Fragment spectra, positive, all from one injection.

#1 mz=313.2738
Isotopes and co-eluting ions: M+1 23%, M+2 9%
81.0705	52	C6H9+
83.0867	28	C6H11+
85.1016	38	C6H13+
95.0861	61	C7H11+
109.1020	39	C8H13+
133.1010	30	C10H13+
142.0110	30
271.2268	95
313.2736	100	C19H37O3+ precursor
Best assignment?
Composition C19H37O3+; not identified further. Likely class: Glycerolipids. Confidence 1.00. Elutes at 15.6 min. Collision energy 25.

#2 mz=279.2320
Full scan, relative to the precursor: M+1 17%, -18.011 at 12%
80.9485	70
81.0707	20	C6H9+
93.0706	14	C7H9+
95.0862	23	C7H11+
107.0861	16	C8H11+
121.1018	18	C9H13+
149.0238	16
243.2108	12
261.2229	14	C18H29O+ (H2O lost)
279.2325	100	C18H31O2+ precursor
Best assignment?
Composition C18H31O2+; not identified further. Confidence 1.00. Elutes at 15.6 min. Collision energy 25.

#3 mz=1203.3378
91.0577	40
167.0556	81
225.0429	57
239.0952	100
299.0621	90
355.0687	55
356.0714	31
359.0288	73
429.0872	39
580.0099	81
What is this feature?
Likely siloxane background ion. Confidence 0.95. Elutes at 15.7 min. Collision energy 25.

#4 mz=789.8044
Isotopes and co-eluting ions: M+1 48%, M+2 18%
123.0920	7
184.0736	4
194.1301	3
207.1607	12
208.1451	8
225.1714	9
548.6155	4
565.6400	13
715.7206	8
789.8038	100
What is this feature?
Low-mass fragments fit 123.0920 C7H11N2+. Elutes at 15.7 min. Collision energy 25.

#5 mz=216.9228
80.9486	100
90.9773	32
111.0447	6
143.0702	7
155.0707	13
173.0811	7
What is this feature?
Probably not a sample metabolite as such: salt cluster ion, C2H2O4ClNa4+. Confidence 0.97. Elutes at 15.7 min. Collision energy 25.

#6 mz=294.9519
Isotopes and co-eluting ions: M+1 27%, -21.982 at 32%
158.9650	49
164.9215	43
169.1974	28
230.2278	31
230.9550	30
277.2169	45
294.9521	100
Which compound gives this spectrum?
Likely inorganic or metal-containing ion. This scan alone may not settle the call. Confidence 0.78. Elutes at 15.7 min. Collision energy 25.

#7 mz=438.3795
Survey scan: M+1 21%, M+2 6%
89.0604	84
133.0852	73
134.0801	34
161.0351	31
239.1496	100	C10H23O6+
315.6750	27
Identity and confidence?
C23H52NO6+; most likely C23H48O6 as [M+NH4]+. No structure assigned. Likely class: Organooxygen compounds. This scan alone may not settle the call. Confidence 0.70. Elutes at 15.7 min. Collision energy 25.
Possible structures for C23H48O6 [M+NH4]+ (probability): 2-[2-[2-[2-(2-tridecoxyethoxy)ethoxy]ethoxy]ethoxy]ethanol, CCCCCCCCCCCCCOCCOCCOCCOCCOCCO 26%; other 74%

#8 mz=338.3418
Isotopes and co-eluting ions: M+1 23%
81.0707	15	C6H9+
83.0861	40	C6H11+
88.1129	51	C5H14N+
95.0859	24	C7H11+
97.1019	36	C7H13+
111.1174	19	C8H15+
135.1170	18	C10H15+
303.3055	32	C22H39+ (H2O + NH3 lost)
321.3166	32	C22H41O+ (NH3 lost)
338.3416	100	C22H44NO+ precursor
Identity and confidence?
C22H44NO+; most likely C22H43NO as [M+H]+. No structure assigned. Likely class: Fatty Acyls. Confidence 0.94. Elutes at 15.7 min. Collision energy 25.

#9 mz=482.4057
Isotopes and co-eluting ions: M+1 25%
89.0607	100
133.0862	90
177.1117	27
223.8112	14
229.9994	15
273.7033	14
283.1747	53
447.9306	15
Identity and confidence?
C25H56NO7+; most likely C25H52O7 as [M+NH4]+. No structure assigned. Likely class: Organooxygen compounds. This scan alone may not settle the call. Confidence 0.84. Elutes at 15.7 min. Collision energy 25.
Possible structures for C25H52O7 [M+NH4]+ (probability): CCCCCCCCCCCCCOCCOCCOCCOCCOCCOCCO 22%; CCCCCCCCCCCC(C)OCCOCCOCCOCCOCCOCCO (in silico) 6%; other 72%

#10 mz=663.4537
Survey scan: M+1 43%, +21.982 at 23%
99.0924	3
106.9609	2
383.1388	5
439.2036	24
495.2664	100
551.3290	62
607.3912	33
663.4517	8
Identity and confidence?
Likely Tris(2,4-di-tert-butylphenyl)phosphate, CC(C)(C)c1ccc(OP(=O)(Oc2ccc(C(C)(C)C)cc2C(C)(C)C)Oc2ccc(C(C)(C)C)cc2C(C)(C)C)c(C(C)(C)C)c1 (C42H63O4P, [M+H]+). Elutes at 15.7 min. Collision energy 25.

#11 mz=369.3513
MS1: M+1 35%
121.1011	34	C9H13+
161.1328	34	C12H17+
230.1921	28
369.3524	100	C27H45+ precursor
What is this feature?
[M+H-H2O]+ of C27H46O; a weak lead is Cholesterol, CC(C)CCCC(C)C1CCC2C3CC=C4CC(O)CCC4(C)C3CCC12C or something close to it. Likely class: Steroids and steroid derivatives. This scan alone may not settle the call. Confidence 0.61. Elutes at 15.7 min. Collision energy 25.
Possible structures (probability): 5-beta-cholestan-3-beta,6-beta-diol, CC(C)CCCC(C)C1CCC2C3CC(O)C4CC(O)CCC4(C)C3CCC12C as [M+H-2H2O]+ 19%; Cholesterol, CC(C)CCCC(C)C1CCC2C3CC=C4CC(O)CCC4(C)C3CCC12C as [M+H-H2O]+ 4%; CCCCCCC(C)C1CCC2C3CC=C4CC(O)CCC4(C)C3CCC12C as [M+H-H2O]+ 3%; 5beta-cholestane-3alpha,7alpha-diol, CC(C)CCCC(C)C1CCC2C3C(O)CC4CC(O)CCC4(C)C3CCC12C as [M+H-2H2O]+ 3%; other 71%

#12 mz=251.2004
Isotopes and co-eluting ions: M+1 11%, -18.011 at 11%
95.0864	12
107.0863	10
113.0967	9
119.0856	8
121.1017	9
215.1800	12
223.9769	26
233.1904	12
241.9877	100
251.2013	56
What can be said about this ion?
Composition C16H27O2+; not identified further. Elutes at 15.8 min. Collision energy 25.

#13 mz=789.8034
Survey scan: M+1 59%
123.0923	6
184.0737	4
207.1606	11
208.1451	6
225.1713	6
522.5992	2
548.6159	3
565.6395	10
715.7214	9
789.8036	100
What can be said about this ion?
Low-mass fragments fit 123.0923 C7H11N2+. Elutes at 15.8 min. Collision energy 25.

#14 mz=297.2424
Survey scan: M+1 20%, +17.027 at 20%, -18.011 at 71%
81.0705	21	C6H9+
93.0706	18	C7H9+
95.0862	45	C7H11+
109.1017	26	C8H13+
121.1016	27	C9H13+
230.1657	22
251.2367	18
261.2223	28	C18H29O+ (2 H2O lost)
279.2323	100
297.2419	31	C18H33O3+ precursor
Best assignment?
Composition C18H33O3+; not identified further. Confidence 1.00. Elutes at 15.8 min. Collision energy 25.

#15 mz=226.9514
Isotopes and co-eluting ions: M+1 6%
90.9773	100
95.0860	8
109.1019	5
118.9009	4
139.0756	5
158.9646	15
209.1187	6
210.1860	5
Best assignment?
Probably not a sample metabolite as such: salt cluster ion, C3HO4F3Na3+. Confidence 0.97. Elutes at 15.8 min. Collision energy 25.

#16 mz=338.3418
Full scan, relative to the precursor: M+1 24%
81.0707	18	C6H9+
83.0863	33	C6H11+
88.1129	50	C5H14N+
95.0863	25	C7H11+
97.1020	34	C7H13+
111.1174	20	C8H15+
135.1170	21	C10H15+
303.3055	22	C22H39+ (H2O + NH3 lost)
321.3151	38
338.3427	100	C22H44NO+ precursor
What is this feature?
C22H44NO+; most likely C22H43NO as [M+H]+. No structure assigned. Likely class: Fatty Acyls. Confidence 0.94. Elutes at 15.8 min. Collision energy 25.

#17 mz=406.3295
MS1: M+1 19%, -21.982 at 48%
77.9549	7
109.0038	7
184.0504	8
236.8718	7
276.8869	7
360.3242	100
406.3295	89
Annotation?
Ion formula probably C23H45NNaO3+. Elutes at 15.8 min. Collision energy 25.

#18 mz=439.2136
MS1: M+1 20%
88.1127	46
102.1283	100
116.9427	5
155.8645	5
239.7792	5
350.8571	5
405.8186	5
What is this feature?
Candidate ion formulas, none certain: C27H27N4O2+ (score 0.16, explains 60%). Low-mass fragments fit 102.1283 C6H16N+, 88.1127 C5H14N+. Elutes at 15.9 min. Collision energy 25.

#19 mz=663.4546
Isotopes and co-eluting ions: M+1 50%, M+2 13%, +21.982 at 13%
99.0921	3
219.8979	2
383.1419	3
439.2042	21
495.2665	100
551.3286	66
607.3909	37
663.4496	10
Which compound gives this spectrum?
Ion formula probably C42H64O4P+. The call may need more than this one scan. Elutes at 15.9 min. Collision energy 25.

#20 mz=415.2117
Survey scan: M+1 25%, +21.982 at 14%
91.0551	2
119.0859	100	C9H11+
128.1255	2
133.0860	2
189.1358	2
203.1634	2
208.0793	2
359.2202	2
Which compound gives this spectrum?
Ion formula probably C24H31O6+. Confidence 0.86. Elutes at 15.9 min. Collision energy 25.
Possible structures (probability): Schizandrin, COc1cc2c(c(OC)c1OC)-c1c(cc(OC)c(OC)c1OC)CC(C)(O)C(C)C2 as [M+H-H2O]+ 32%; CCc1ccc(C2OC3COC(c4ccc(CC)cc4)OC3C(C(O)CO)O2)cc1 as [M+H]+ 4%; other 64%

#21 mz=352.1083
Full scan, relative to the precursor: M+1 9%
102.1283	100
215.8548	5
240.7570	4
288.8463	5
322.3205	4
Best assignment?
Candidate ion formulas, none certain: C9H22NO13+ (score 0.31, explains 55%). Low-mass fragments fit 102.1283 C6H16N+. Elutes at 15.9 min. Collision energy 25.

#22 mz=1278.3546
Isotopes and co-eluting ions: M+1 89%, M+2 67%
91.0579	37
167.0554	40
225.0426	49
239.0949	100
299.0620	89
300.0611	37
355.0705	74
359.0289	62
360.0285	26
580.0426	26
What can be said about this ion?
Likely siloxane background ion. Confidence 0.95. Elutes at 15.9 min. Collision energy 25.

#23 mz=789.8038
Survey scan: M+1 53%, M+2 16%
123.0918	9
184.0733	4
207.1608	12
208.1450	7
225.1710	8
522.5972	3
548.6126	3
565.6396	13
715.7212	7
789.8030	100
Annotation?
Low-mass fragments fit 123.0918 C7H11N2+. Elutes at 15.9 min. Collision energy 25.

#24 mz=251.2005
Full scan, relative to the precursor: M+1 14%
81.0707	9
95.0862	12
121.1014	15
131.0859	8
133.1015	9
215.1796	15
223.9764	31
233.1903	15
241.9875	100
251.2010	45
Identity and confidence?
Composition C16H27O2+; not identified further. Elutes at 15.9 min. Collision energy 25.

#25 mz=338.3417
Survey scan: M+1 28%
81.0705	18	C6H9+
83.0863	26	C6H11+
88.1128	58	C5H14N+
95.0861	15	C7H11+
97.1018	32	C7H13+
111.1172	16	C8H15+
121.1014	15	C9H13+
303.3053	29	C22H39+ (H2O + NH3 lost)
321.3155	32
338.3418	100	C22H44NO+ precursor
Identity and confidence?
C22H44NO+; most likely C22H43NO as [M+H]+. No structure assigned. Likely class: Fatty Acyls. Confidence 0.94. Elutes at 15.9 min. Collision energy 25.

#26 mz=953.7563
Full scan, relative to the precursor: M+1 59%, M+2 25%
81.0708	3	C6H9+
83.0868	2	C6H11+
95.0865	3	C7H11+
105.9671	3
105.9733	6
601.5135	3
633.6632	3
671.5042	8	C43H68NaO4+
673.5196	5	C43H70NaO4+
953.7571	100	C61H102NaO6+ precursor
Best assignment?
C61H102NaO6+; most likely C61H102O6 as [M+Na]+. No structure assigned. Likely class: Glycerolipids. This scan alone may not settle the call. Confidence 0.90. Elutes at 15.9 min. Collision energy 25.

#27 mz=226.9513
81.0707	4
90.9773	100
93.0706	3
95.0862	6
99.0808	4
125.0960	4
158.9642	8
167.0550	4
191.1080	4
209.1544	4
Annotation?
Probably not a sample metabolite as such: salt cluster ion, C3HO4F3Na3+. Confidence 0.97. Elutes at 15.9 min. Collision energy 25.

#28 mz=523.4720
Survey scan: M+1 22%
81.0706	18	C6H9+
83.0862	15	C6H11+
85.1018	23	C6H13+
95.0860	38	C7H11+
97.1017	13	C7H13+
109.1017	23	C8H13+
137.1332	11	C10H17+
211.2057	23
239.2379	10	C16H31O+
523.4747	100	C33H63O4+ precursor
Annotation?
Ion formula probably C33H63O4+. Confidence 0.66. Elutes at 15.9 min. Collision energy 25.

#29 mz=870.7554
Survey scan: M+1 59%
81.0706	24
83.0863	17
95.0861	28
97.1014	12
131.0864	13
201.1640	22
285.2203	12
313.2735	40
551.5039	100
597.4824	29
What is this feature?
Composition C55H100NO6+; not identified further. Elutes at 16.0 min. Collision energy 25.

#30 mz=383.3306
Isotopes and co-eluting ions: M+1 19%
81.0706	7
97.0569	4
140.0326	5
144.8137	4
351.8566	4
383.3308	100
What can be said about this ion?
Ion formula probably C27H43O+. This scan alone may not settle the call. Elutes at 16.0 min. Collision energy 25.

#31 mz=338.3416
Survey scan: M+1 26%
81.0705	18	C6H9+
83.0861	25	C6H11+
88.1128	50	C5H14N+
97.1017	31	C7H13+
111.1172	16	C8H15+
114.0918	15	C6H12NO+
149.1330	18	C11H17+
303.3042	31
321.3158	29	C22H41O+ (NH3 lost)
338.3416	100	C22H44NO+ precursor
What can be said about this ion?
C22H44NO+; most likely C22H43NO as [M+H]+. No structure assigned. Likely class: Fatty Acyls. Confidence 0.94. Elutes at 16.0 min. Collision energy 25.

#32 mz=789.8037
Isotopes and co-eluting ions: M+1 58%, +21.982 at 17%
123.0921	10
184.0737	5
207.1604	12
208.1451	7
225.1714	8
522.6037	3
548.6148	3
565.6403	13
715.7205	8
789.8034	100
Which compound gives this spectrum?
Low-mass fragments fit 123.0921 C7H11N2+. Elutes at 16.0 min. Collision energy 25.

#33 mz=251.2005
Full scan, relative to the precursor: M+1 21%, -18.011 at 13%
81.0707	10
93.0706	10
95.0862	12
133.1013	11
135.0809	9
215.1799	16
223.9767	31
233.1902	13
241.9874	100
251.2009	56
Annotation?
Composition C16H27O2+; not identified further. Elutes at 16.0 min. Collision energy 25.

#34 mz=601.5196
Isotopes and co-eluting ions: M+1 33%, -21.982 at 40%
81.0705	33	C6H9+
83.0863	23	C6H11+
95.0860	39	C7H11+
97.1019	18	C7H13+
109.1018	20	C8H13+
121.1016	13	C9H13+
123.1167	13	C9H15+
133.0861	13
265.2533	13	C18H33O+
601.5192	100	C39H69O4+ precursor
Annotation?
C39H69O4+; most likely C39H70O5 as [M+H-H2O]+. No structure assigned. Likely class: Glycerolipids. Confidence 0.89. Elutes at 16.0 min. Collision energy 25.

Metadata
Sample origin: Homo sapiens
Mass spectrometer: Thermo Q Exactive Orbitrap
Sample metadata: blank or medium control
Medium: DMEM with 10% fetal bovine serum
Strain: RCC4
Method: positive ion mode
Extract: methanol-chloroform lipid extraction
Genotype: control shRNA (shNC)
Material: renal cancer cells
Dataset: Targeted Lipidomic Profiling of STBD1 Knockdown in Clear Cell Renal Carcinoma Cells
